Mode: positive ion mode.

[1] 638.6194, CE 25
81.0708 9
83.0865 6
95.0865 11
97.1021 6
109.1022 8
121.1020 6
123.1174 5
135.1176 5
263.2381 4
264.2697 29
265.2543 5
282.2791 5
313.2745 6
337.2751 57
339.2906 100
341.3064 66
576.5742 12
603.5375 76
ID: By mass alone: 109.1022 C8H13+, 97.1021 C7H13+, 95.0865 C7H11+, 83.0865 C6H11+, 81.0708 C6H9+. No confident formula. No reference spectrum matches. The spectrum may be mixed. RT = 12.8 min

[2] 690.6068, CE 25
81.0709 12 C6H9+
95.0865 12 C7H11+
109.1021 9 C8H13+
121.1017 6
135.1178 7 C10H15+
250.2540 7 C17H32N+
262.2540 100 C18H32N+
264.2698 33 C18H34N+
280.2643 14
317.2857 9 C22H37O+
337.2750 40
339.2905 35
391.3223 20 C25H43O3+
393.3381 35 C25H45O3+
610.5953 11 C42H76NO+
628.6060 43 C42H78NO2+
655.5692 31 C43H75O4+
673.5763 7
ID: Tentative composition C43H80NO5+. RT = 12.8 min

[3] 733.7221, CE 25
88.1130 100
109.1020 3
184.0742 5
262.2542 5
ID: Tentative formulas, best first: C47H93N2O3+ 0.55. The first would be C47H92N2O3 as [M+H]+. Assuming C47H93N2O3+: assigned ions: 262.2542 C18H32N+, 88.1130 C5H14N+. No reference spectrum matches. RT = 12.8 min

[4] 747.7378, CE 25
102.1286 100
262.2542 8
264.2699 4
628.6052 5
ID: Tentative formulas, best first: C48H95N2O3+ 0.73. The first would be C48H94N2O3 as [M+H]+. Assuming C48H95N2O3+: fragments: 264.2699 C18H34N+, 262.2542 C18H32N+, 102.1286 C6H16N+. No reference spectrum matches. RT = 12.8 min

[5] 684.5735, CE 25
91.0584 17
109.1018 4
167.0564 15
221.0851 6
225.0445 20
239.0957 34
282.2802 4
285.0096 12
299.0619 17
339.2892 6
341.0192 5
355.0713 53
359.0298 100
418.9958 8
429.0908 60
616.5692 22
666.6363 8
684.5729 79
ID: Likely siloxane background ion. RT = 12.9 min

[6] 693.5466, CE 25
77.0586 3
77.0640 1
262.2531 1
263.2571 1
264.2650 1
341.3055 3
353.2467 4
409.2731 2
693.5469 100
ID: Ion formula C43H74NaO5+; adduct and structure open. This ion alone may not settle the call. RT = 12.9 min

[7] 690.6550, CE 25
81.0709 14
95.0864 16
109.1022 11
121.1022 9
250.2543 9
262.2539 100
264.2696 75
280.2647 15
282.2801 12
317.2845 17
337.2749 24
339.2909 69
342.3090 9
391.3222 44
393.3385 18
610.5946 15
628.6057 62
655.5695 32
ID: By mass alone: 109.1022 C8H13+, 95.0864 C7H11+, 81.0709 C6H9+. No confident formula. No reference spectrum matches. RT = 12.9 min

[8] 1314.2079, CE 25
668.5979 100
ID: Ion formula C84H158N2NaO6+; adduct and structure open. This ion alone may not settle the call. Some main peaks are unassigned, so the spectrum may be mixed. RT = 12.9 min

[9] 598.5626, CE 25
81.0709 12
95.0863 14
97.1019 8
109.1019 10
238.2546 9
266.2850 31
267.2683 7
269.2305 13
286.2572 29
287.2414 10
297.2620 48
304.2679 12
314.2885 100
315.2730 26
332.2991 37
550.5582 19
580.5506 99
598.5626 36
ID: By mass alone: 109.1019 C8H13+, 97.1019 C7H13+, 95.0863 C7H11+, 81.0709 C6H9+. No confident formula. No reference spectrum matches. RT = 12.9 min

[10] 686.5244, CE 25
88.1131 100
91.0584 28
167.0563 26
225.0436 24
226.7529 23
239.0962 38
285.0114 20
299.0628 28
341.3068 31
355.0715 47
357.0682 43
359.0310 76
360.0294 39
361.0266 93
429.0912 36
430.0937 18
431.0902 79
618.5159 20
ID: By mass alone: 88.1131 C5H14N+. No confident formula. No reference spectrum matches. RT = 12.9 min

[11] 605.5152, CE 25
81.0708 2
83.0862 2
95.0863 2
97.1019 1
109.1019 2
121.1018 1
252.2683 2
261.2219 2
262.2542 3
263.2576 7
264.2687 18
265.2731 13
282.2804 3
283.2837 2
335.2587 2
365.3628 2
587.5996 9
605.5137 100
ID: By mass alone: 109.1019 C8H13+, 97.1019 C7H13+, 95.0863 C7H11+, 83.0862 C6H11+, 81.0708 C6H9+. No confident formula. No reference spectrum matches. RT = 13.0 min

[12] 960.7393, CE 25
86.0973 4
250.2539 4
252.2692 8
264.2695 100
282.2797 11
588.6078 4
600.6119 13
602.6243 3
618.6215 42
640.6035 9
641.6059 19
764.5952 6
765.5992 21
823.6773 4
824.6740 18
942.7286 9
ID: Ion formula C53H102NO13+; adduct and structure open. RT = 13.0 min

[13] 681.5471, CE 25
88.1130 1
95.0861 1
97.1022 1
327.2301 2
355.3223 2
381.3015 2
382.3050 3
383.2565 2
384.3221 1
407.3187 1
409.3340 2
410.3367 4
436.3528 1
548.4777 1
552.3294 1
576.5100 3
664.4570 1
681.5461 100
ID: Ion formula C42H74NaO5+; adduct and structure open. This ion alone may not settle the call. RT = 13.0 min

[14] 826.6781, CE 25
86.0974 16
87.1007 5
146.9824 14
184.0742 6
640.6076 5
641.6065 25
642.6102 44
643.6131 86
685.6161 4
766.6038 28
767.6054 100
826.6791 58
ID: Precursor loses C3H9N to 767.6054. By mass alone: 86.0974 C5H12N+. No confident formula. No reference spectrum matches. RT = 13.0 min

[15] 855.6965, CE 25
86.0974 15 C5H12N+
104.1080 5 C5H14NO+
146.9824 11 C2H5NaO4P+
542.3293 4
640.6029 7
641.6078 7
650.6490 3
672.6296 100 C42H83NNaO3+
764.5984 5
765.5995 5
796.6225 62 C44H88NNaO7P+
824.6679 3
855.6973 52 C47H97N2NaO7P+ precursor
ID: Likely the lipid SM 42:0;O3 (C47H97N2O7P, [M+Na]+). This ion alone may not settle the call. RT = 13.1 min

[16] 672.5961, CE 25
75.0450 41 C3H7O2+
85.1021 52 C6H13+
91.0551 48 C7H7+
95.0865 41 C7H11+
119.0866 41 C9H11+
121.1025 49
131.0864 47 C10H11+
133.1018 52 C10H13+
157.1019 43 C12H13+
171.1178 43 C13H15+
211.1494 42 C16H19+
213.1648 50 C16H21+
215.1810 44 C16H23+
227.1807 51 C17H23+
269.2275 42 C20H29+
293.2280 79 C22H29+
311.2375 100
385.2773 95
ID: Ion formula C43H78NO4+; adduct and structure open. Class: Glycerolipids. RT = 13.1 min

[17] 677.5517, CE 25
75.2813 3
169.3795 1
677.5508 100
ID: Ion formula C43H74NaO4+; adduct and structure open. This ion alone may not settle the call. RT = 13.1 min

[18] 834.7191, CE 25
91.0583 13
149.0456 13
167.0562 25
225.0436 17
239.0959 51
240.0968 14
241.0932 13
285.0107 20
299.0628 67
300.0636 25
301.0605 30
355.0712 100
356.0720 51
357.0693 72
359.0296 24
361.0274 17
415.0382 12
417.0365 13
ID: Likely siloxane background ion. The spectrum may be mixed. RT = 13.1 min

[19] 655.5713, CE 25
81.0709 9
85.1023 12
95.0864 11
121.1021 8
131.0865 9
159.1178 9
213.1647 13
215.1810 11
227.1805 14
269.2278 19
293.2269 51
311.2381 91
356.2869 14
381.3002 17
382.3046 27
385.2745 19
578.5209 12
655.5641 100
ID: By mass alone: 159.1178 C12H15+, 131.0865 C10H11+, 95.0864 C7H11+, 85.1023 C6H13+, 81.0709 C6H9+. No confident formula. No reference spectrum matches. RT = 13.1 min

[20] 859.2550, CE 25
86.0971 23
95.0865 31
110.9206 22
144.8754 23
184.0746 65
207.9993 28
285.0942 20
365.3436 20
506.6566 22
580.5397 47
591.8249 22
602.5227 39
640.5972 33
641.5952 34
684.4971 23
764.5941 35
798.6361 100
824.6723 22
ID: By mass alone: 95.0865 C7H11+, 86.0971 C5H12N+. No confident formula. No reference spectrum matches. RT = 13.1 min

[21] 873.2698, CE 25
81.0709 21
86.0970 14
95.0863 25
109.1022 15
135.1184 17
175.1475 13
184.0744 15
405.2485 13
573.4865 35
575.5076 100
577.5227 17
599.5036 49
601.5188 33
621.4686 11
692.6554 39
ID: By mass alone: 135.1184 C10H15+, 109.1022 C8H13+, 95.0863 C7H11+, 86.0970 C5H12N+, 81.0709 C6H9+. No confident formula. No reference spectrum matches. RT = 13.1 min

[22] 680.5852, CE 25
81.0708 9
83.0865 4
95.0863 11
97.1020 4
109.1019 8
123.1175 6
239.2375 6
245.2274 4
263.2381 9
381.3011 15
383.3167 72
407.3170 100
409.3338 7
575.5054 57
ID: Ion formula C41H78NO6+; adduct and structure open. RT = 13.1 min

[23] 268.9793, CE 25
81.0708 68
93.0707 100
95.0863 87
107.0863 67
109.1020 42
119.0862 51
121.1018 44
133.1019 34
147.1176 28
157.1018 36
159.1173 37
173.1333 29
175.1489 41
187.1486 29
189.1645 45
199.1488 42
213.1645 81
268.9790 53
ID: No confident formula. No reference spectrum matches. The spectrum may be mixed. RT = 13.1 min

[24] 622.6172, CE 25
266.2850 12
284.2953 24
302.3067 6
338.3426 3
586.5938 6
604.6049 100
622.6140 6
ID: Ion formula C40H80NO3+; adduct and structure open. RT = 13.1 min

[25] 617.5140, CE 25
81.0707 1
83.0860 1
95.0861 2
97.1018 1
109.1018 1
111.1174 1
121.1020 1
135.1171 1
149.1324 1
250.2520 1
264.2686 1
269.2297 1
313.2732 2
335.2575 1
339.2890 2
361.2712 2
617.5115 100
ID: By mass alone: 111.1174 C8H15+, 109.1018 C8H13+, 97.1018 C7H13+, 95.0861 C7H11+, 83.0860 C6H11+, 81.0707 C6H9+. No confident formula. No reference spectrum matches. RT = 13.2 min

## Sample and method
Mass spectrometer: Thermo Q Exactive Plus Orbitrap
Method: positive mode, reversed phase C18
Run type: pooled QC
This injection: material: Liver; chromatography: Reversed phase; ACQUITY UPLC CSH C18 (100 x 2.1mm,1.7um)
Study: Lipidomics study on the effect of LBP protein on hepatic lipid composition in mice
